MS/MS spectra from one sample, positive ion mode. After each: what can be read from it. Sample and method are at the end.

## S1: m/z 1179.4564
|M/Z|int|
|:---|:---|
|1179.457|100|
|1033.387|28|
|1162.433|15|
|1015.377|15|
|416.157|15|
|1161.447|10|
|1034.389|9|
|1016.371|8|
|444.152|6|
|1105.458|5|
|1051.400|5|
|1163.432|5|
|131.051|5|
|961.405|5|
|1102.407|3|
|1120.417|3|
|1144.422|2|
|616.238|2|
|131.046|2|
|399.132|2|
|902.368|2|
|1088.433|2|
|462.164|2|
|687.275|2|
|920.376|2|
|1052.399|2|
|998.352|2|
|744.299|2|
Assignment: Losses from the precursor: NH3 to 1162.433, H2O to 1161.447, C2H2O3 to 1105.458. Formula: undetermined. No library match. tR 0.6 min.

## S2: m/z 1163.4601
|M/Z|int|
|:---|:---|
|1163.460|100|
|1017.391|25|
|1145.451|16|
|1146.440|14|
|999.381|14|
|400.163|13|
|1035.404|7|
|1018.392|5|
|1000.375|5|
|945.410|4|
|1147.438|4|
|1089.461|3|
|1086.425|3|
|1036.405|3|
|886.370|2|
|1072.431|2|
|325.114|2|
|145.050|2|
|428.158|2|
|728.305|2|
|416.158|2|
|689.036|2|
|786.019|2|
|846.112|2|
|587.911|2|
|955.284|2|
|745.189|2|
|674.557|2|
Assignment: Losses from the precursor: H2O to 1145.451, C2H2O3 to 1089.461. Fragments with one fitting formula: 145.050 C6H9O4+. Formula: undetermined. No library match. tR 0.7 min.

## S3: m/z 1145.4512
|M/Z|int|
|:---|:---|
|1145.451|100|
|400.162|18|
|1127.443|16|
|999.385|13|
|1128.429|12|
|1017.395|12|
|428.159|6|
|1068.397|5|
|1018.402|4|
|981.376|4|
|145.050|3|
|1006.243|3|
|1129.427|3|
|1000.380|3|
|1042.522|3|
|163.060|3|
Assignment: Losses from the precursor: H2O to 1127.443. Fragments with one fitting formula: 163.060 C6H11O5+, 145.050 C6H9O4+. Formula: undetermined. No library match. tR 1.1 min.

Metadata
Organism or sample type: Pseudomonas sp. GM18
Mass spectrometer: Q Exactive
Material: culture supernatant
Medium: R2A
Method: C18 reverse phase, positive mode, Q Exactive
Extract: methanol-water (1:1)
Strain: Pseudomonas sp. GM18
Dataset: Populus trees 153 microbial isolates
Tags: Populus tree, Plant-microbiome
